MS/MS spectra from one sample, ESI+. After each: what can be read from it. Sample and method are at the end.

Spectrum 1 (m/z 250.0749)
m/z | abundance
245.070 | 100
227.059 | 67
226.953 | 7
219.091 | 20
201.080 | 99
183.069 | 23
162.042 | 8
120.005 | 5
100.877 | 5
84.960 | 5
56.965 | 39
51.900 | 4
Likely calcium adduct ion: CaC11H16NO3+. Retention time: 148 s.

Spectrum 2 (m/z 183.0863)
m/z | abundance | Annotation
159.969 | 22 | 
141.959 | 18 | 
131.974 | 41 | 
129.055 | 12 | C6H9O3+
113.964 | 100 | 
111.044 | 16 | C6H7O2+
99.044 | 16 | C5H7O2+
87.044 | 10 | C4H7O2+
85.028 | 18 | C4H5O2+
83.049 | 21 | C5H7O+
72.937 | 13 | 
69.034 | 94 | C4H5O+
61.029 | 11 | C2H5O2+
57.034 | 10 | C3H5O+
Ion formula C6H15O6+; adduct and structure open. Retention time: 133 s.

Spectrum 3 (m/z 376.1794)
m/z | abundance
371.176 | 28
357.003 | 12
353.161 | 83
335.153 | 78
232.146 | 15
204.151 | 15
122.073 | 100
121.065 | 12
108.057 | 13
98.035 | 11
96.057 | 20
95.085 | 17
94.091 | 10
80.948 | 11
By mass alone: 98.035 C3H4N3O+, 95.085 C7H11+. No confident formula. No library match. Retention time: 186 s.

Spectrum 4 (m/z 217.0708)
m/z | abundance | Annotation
213.044 | 31 | 
187.064 | 57 | 
173.081 | 17 | C8H13O4+
157.050 | 44 | C7H9O4+
155.070 | 11 | C8H11O3+
146.839 | 7 | 
139.075 | 59 | C8H11O2+
129.055 | 38 | C6H9O3+
125.023 | 100 | C6H5O3+
111.080 | 11 | C7H11O+
111.044 | 43 | C6H7O2+
97.028 | 36 | C5H5O2+
85.048 | 8 | 
56.965 | 8 | 
Ion C9H13O6+, likely [M+H]+ of C9H12O6; structure open. Retention time: 134 s.
Chance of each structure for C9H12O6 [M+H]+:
  COC(=O)CC1(C(=O)OC)CCC(=O)O1: 0.09
  trimethyl (E)-prop-1-ene-1,2,3-tricarboxylate, COC(=O)C=C(CC(=O)OC)C(=O)OC: 0.06
  dimethyl (2R)-2-acetyloxy-3-methylidenebutanedioate, C=C(C(=O)OC)C(OC(C)=O)C(=O)OC: 0.04
  (5,5-dimethoxy-2-oxofuran-3-yl)methyl acetate, COC1(OC)C=C(COC(C)=O)C(=O)O1: 0.04
  none of these: 0.77

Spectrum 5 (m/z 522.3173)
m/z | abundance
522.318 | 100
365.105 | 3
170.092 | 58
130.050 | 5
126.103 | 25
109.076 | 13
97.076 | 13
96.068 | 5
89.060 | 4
By mass alone: 130.050 C5H8NO3+, 109.076 C6H9N2+, 97.076 C5H9N2+, 89.060 C4H9O2+. Candidate ion formulas, none certain: C27H44N3O7+ (score 0.17, explains 94%). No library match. Retention time: 154 s.

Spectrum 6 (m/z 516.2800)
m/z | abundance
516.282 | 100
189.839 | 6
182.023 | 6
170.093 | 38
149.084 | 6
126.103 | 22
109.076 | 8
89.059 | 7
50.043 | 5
By mass alone: 109.076 C6H9N2+, 89.059 C4H9O2+. No confident formula. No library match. Retention time: 173 s.

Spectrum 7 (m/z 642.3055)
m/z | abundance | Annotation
317.210 | 63 | 
308.091 | 64 | 
299.200 | 18 | C20H27O2+
233.060 | 24 | 
189.128 | 21 | C13H17O+
179.049 | 100 | 
171.116 | 30 | C13H15+
163.112 | 20 | C11H15O+
162.022 | 51 | C5H8NO3S+
149.096 | 22 | C10H13O+
111.080 | 50 | C7H11O+
107.086 | 23 | C8H11+
107.049 | 19 | C7H7O+
76.022 | 58 | C2H6NS+
Ion C30H48N3O10S+, likely [M+H]+ of C30H47N3O10S; structure open. Class: Carboxylic acids and derivatives. Retention time: 169 s.

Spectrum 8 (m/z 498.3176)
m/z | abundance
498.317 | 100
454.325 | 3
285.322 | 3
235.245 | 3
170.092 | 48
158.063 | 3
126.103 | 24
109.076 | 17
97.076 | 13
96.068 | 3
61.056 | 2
By mass alone: 109.076 C6H9N2+, 97.076 C5H9N2+. Candidate ion formulas, none certain: C25H44N3O7+ (score 0.08, explains 78%). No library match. Retention time: 145 s.

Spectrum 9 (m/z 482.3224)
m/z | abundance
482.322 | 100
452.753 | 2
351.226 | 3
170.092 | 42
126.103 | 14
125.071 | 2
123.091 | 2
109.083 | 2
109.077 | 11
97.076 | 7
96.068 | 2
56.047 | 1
By mass alone: 109.077 C6H9N2+, 97.076 C5H9N2+. Candidate ion formulas, none certain: C25H44N3O6+ (score 0.28, explains 78%). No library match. Retention time: 158 s.

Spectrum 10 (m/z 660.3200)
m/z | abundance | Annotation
317.211 | 100 | C20H29O3+
308.091 | 71 | 
233.059 | 21 | 
179.048 | 87 | 
171.117 | 39 | C13H15+
169.101 | 21 | C13H13+
163.112 | 24 | C11H15O+
162.022 | 59 | C5H8NO3S+
149.096 | 19 | C10H13O+
145.062 | 21 | C5H9N2O3+
111.080 | 69 | C7H11O+
107.049 | 19 | C7H7O+
76.022 | 34 | C2H6NS+
55.018 | 20 | C3H3O+
Ion C30H50N3O11S+, likely [M+H]+ of C30H49N3O11S; structure open. Class: Carboxylic acids and derivatives. Retention time: 168 s.

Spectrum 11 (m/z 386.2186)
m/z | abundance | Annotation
386.219 | 43 | precursor
369.211 | 11 | 
368.208 | 100 | C20H26N5O2+
358.222 | 4 | C19H28N5O2+
351.218 | 5 | 
350.199 | 11 | C20H24N5O+
333.205 | 13 | C18H27N3O3+•
315.195 | 12 | 
251.164 | 61 | C15H23O3+
226.109 | 18 | C12H12N5+
136.062 | 27 | C5H6N5+
109.065 | 37 | C7H9O+
89.060 | 9 | 
87.044 | 5 | C4H7O2+
Tentative composition C20H28N5O3+. Retention time: 159 s.
Chance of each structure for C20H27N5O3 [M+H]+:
  CC(C)c1cnn2c(NCc3ccccc3)cc(NC(CO)C(O)CO)nc12: 0.15
  none of these: 0.85

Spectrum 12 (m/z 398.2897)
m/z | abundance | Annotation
398.292 | 11 | precursor
353.163 | 6 | 
341.171 | 5 | 
271.173 | 6 | 
270.170 | 100 | C14H24NO4+
252.159 | 29 | C14H22NO3+
234.149 | 6 | 
149.096 | 11 | C10H13O+
131.086 | 6 | C10H11+
101.071 | 29 | 
93.070 | 5 | C7H9+
74.060 | 15 | C3H8NO+
59.061 | 7 | 
56.050 | 5 | C3H6N+
Tentative composition C22H40NO5+. Retention time: 184 s.

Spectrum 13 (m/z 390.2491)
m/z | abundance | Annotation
390.249 | 6 | precursor
346.250 | 9 | 
309.167 | 3 | 
238.069 | 3 | 
167.034 | 13 | C8H7O4+
152.878 | 3 | 
149.023 | 100 | C8H5O3+
133.086 | 3 | 
109.102 | 2 | 
107.849 | 2 | 
89.060 | 5 | C4H9O2+
80.948 | 3 | 
71.086 | 13 | C5H11+
57.070 | 12 | C4H9+
Tentative composition C19H36NO7+. Another ion of the same compound would help confirm this. Retention time: 161 s.

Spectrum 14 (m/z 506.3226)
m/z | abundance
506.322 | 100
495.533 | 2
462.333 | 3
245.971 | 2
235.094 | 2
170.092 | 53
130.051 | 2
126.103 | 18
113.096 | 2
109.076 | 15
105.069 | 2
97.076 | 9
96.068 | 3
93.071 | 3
By mass alone: 109.076 C6H9N2+, 97.076 C5H9N2+. Candidate ion formulas, none certain: C27H44N3O6+ (score 0.27, explains 85%). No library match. Retention time: 163 s.

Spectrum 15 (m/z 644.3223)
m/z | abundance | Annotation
319.226 | 23 | C20H31O3+
308.090 | 34 | C10H18N3O6S+
301.216 | 22 | C20H29O2+
233.059 | 16 | 
189.128 | 37 | C13H17O+
179.048 | 67 | 
171.117 | 100 | C13H15+
165.127 | 31 | C11H17O+
162.022 | 37 | C5H8NO3S+
143.086 | 15 | C11H11+
129.070 | 30 | C10H9+
113.096 | 40 | C7H13O+
85.101 | 35 | C6H13+
76.022 | 23 | C2H6NS+
Ion C30H50N3O10S+, likely [M+H]+ of C30H49N3O10S; structure open. Class: Carboxylic acids and derivatives. Retention time: 183 s.

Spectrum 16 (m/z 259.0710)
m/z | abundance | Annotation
259.071 | 100 | precursor
253.001 | 3 | 
241.060 | 3 | C13H9N2O3+
231.076 | 14 | C12H11N2O3+
228.116 | 4 | 
195.959 | 4 | 
147.056 | 4 | C8H7N2O+
95.060 | 4 | C5H7N2+
54.970 | 3 | 
53.914 | 3 | 
Tentative composition C13H11N2O4+. Retention time: 142 s.
Chance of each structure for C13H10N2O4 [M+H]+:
  Cn1ccnc1C=C1Oc2c(ccc(O)c2O)C1=O: 0.14
  2-(4-methoxycarbonyl-2-pyridinyl)pyridine-4-carboxylic acid, COC(=O)c1ccnc(-c2cc(C(=O)O)ccn2)c1: 0.08
  none of these: 0.78

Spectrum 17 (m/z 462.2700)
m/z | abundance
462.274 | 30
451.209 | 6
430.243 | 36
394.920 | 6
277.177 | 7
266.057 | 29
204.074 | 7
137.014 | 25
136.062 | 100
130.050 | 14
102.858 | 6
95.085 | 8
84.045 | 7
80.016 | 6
Losses from the precursor: CH4O to 430.243. By mass alone: 130.050 C5H8NO3+, 95.085 C7H11+, 84.045 C4H6NO+. No confident formula. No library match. Retention time: 165 s.

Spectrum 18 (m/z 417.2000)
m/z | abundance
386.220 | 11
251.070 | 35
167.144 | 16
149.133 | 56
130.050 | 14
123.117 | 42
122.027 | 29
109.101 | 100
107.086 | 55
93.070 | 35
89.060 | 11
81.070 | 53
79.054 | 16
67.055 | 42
By mass alone: 167.144 C11H19O+, 149.133 C11H17+, 130.050 C5H8NO3+, 123.117 C9H15+, 109.101 C8H13+, 107.086 C8H11+, 93.070 C7H9+, 89.060 C4H9O2+, 81.070 C6H9+, 79.054 C6H7+, 67.055 C5H7+. No confident formula. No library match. Retention time: 152 s.

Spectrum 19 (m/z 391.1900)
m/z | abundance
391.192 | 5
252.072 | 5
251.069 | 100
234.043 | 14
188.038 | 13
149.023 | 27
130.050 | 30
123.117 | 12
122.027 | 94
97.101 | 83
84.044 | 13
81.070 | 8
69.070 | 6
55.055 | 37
By mass alone: 130.050 C5H8NO3+, 123.117 C9H15+, 97.101 C7H13+, 84.044 C4H6NO+, 81.070 C6H9+, 69.070 C5H9+, 55.055 C4H7+. Candidate ion formulas, none certain: C17H31N2O6S+ (score 0.24, explains 95%). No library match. Retention time: 135 s.

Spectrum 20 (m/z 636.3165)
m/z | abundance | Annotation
311.223 | 8 | C18H31O4+
308.091 | 44 | 
294.216 | 9 | 
293.211 | 100 | C18H29O3+
275.200 | 17 | C18H27O2+
233.059 | 8 | 
223.133 | 22 | C13H19O3+
179.048 | 39 | 
163.112 | 11 | C11H15O+
162.022 | 21 | C5H8NO3S+
149.096 | 6 | C10H13O+
95.049 | 14 | C6H7O+
83.086 | 4 | 
76.022 | 18 | C2H6NS+
Tentative composition C28H50N3O11S+. Another ion of the same compound would help confirm this. Retention time: 162 s.

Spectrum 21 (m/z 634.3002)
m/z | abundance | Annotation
488.250 | 14 | 
487.247 | 100 | 
469.236 | 35 | 
384.221 | 31 | 
366.207 | 24 | 
357.148 | 30 | C16H25N2O5S+
323.168 | 12 | C18H27O3S+
233.060 | 27 | 
231.044 | 28 | 
196.116 | 36 | C11H18NS+
193.123 | 14 | C12H17O2+
179.049 | 62 | 
162.022 | 29 | C5H8NO3S+
76.022 | 40 | C2H6NS+
Ion C28H48N3O11S+, likely [M+H]+ of C28H47N3O11S; structure open. Class: Carboxylic acids and derivatives. Retention time: 168 s.

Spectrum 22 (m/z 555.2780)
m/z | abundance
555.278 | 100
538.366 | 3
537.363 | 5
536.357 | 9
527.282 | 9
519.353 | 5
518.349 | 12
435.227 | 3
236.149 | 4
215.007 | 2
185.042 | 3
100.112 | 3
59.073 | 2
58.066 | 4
Ion formula C26H44NaO11+; adduct and structure open. Another ion of the same compound would help confirm this. Retention time: 187 s.

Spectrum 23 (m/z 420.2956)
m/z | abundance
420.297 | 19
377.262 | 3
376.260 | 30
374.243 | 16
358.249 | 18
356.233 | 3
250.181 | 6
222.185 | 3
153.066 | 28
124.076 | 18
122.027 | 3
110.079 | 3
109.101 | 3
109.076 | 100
By mass alone: 109.076 C6H9N2+. Candidate ion formulas, none certain: C22H38N5O3+ (score 0.17, explains 78%). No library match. Retention time: 149 s.

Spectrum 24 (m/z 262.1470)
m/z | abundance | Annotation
197.013 | 3 | 
125.023 | 2 | 
123.117 | 19 | C9H15+
122.027 | 42 | C3H8NO2S+
98.105 | 2 | 
97.101 | 100 | C7H13+
90.976 | 3 | 
87.044 | 2 | 
84.960 | 5 | 
81.070 | 12 | C6H9+
69.070 | 4 | 
55.055 | 35 | C4H7+
Ion C12H24NO3S+, likely [M+H]+ of C12H23NO3S; structure open. Retention time: 130 s.

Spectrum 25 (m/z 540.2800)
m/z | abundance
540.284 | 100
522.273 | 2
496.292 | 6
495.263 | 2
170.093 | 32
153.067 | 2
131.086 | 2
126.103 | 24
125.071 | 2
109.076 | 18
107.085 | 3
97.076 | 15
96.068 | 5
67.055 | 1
Losses from the precursor: CO2 to 496.292. By mass alone: 109.076 C6H9N2+, 107.085 C8H11+, 97.076 C5H9N2+. No confident formula. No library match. Retention time: 177 s.

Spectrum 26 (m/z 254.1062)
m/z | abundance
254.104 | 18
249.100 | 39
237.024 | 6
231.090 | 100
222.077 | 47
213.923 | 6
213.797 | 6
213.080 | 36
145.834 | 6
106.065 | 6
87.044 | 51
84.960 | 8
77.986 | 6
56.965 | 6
By mass alone: 106.065 C7H8N+, 87.044 C4H7O2+. No confident formula. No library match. Retention time: 145 s.

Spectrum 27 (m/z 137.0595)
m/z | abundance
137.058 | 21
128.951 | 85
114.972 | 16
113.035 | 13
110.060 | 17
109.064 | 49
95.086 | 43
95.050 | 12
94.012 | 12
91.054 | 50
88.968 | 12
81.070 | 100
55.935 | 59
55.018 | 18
Ion formula C8H9O2+; adduct and structure open. Retention time: 183 s.

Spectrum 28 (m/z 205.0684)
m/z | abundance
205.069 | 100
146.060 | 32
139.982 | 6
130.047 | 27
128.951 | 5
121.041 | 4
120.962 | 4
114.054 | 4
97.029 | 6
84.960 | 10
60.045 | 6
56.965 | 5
By mass alone: 60.045 C2H6NO+. No confident formula. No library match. Retention time: 139 s.

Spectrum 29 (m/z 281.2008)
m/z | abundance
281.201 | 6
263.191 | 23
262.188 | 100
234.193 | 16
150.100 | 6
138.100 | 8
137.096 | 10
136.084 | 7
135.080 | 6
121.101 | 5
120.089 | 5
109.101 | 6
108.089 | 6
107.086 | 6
By mass alone: 121.101 C9H13+, 109.101 C8H13+, 107.086 C8H11+. No confident formula. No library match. Retention time: 186 s.

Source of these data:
Source given for the study: environmental samples
Acquired on: Q Exactive
Preparation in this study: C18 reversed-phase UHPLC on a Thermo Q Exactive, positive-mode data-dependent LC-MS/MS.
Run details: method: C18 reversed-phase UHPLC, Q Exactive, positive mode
Project: EMP 500 Metabolomics
